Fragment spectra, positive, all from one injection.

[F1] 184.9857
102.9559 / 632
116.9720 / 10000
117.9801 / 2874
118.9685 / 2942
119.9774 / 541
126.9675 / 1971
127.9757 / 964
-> Reads as inorganic or metal-containing ion. (p = 0.80). RT = 608 s

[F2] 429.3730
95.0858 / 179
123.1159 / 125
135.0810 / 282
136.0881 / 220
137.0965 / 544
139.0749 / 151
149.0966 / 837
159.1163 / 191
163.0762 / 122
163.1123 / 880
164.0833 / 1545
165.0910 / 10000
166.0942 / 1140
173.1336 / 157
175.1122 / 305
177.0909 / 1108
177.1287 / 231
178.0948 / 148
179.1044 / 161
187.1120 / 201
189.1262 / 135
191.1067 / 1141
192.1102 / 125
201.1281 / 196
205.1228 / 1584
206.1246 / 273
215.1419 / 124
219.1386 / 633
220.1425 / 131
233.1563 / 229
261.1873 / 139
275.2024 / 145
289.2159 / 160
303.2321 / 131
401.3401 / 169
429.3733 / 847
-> Likely formula C29H48O2 ([M+H]+, ion C29H49O2+). Likely class: Prenol lipids. (p = 0.74). RT = 638 s.
Candidates for C29H48O2 [M+H]+, with the chance of each: C=C(C)CCCC(C)CCCC(C)CCCC1(C)CCc2c(C)c(O)c(C)c(C)c2O1 0.30; C=C(C)C(CCC(C)CCCC(C)C)CCC1(C)CCc2c(C)c(O)c(C)c(C)c2O1 0.03; something else 0.67
Peak assignments: 137.0965 C9H13O+; 149.0966 C10H13O+; 163.1123 C11H15O+; 165.0910 C10H13O2+; 177.0909 C11H13O2+; 191.1067 C12H15O2+; 205.1228 C13H17O2+; 219.1386 C14H19O2+; 429.3733 precursor

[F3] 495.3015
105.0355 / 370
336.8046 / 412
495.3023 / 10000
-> The ion is C29H45NaO3P+. This ion alone may not settle the call. RT = 558 s

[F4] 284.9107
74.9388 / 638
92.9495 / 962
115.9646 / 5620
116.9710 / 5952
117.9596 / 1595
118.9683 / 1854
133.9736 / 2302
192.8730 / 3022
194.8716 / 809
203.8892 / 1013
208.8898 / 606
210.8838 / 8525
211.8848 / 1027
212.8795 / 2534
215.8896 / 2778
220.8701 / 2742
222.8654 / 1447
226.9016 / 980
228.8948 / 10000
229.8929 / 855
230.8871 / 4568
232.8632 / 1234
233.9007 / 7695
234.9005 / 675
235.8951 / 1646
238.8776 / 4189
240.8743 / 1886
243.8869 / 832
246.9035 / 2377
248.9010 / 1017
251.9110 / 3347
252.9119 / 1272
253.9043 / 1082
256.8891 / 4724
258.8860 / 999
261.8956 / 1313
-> Reads as inorganic or metal-containing ion. (p = 0.80). RT = 643 s

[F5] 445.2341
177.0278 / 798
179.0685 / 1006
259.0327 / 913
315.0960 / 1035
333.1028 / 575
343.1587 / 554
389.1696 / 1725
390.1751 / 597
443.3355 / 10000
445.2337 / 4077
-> The ion is C20H39NaO7P+. This ion alone may not settle the call. Much of the strong signal is not assigned to this ion. RT = 635 s

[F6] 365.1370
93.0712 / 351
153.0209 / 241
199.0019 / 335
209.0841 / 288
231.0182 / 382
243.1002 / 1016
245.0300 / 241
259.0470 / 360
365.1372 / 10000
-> Best ion formula, uncertain: C20H22NaO5+. A better scan would help confirm this. (p = 0.86). RT = 553 s.
Candidates for C20H22O5 [M+Na]+, with the chance of each: 2-(2-benzoyloxypropoxy)propyl benzoate, CC(COC(=O)c1ccccc1)OCC(C)OC(=O)c1ccccc1 0.22; 3-(3-benzoyloxypropoxy)propyl benzoate, O=C(OCCCOCCCOC(=O)c1ccccc1)c1ccccc1 0.12; [2,2-bis(hydroxymethyl)-5-oxo-5-phenylpentyl] benzoate, O=C(CCC(CO)(CO)COC(=O)c1ccccc1)c1ccccc1 0.08; something else 0.58
Peak assignments: 93.0712 C7H9+; 243.1002 C13H16NaO3+; 365.1372 precursor

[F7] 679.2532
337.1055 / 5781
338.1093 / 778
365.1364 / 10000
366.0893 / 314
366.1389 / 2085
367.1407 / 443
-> Tentative formulas, best first: C40H39O10+ (score 0.15, explains 100%). RT = 625 s

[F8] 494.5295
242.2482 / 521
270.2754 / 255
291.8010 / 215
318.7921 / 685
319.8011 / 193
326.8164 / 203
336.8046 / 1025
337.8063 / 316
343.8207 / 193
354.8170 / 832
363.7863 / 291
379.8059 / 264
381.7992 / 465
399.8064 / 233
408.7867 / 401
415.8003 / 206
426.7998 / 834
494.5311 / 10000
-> Reads as inorganic or metal-containing ion. (p = 0.80). RT = 643 s

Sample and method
Source: Homo sapiens
Mass spectrometer: maXis
Preparation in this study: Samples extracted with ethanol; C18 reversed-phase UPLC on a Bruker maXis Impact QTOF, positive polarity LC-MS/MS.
Method: C18 RP-UPLC maXis Impact positive mode
Material: feces
Clinical group: healthy late preterm infant
Tags: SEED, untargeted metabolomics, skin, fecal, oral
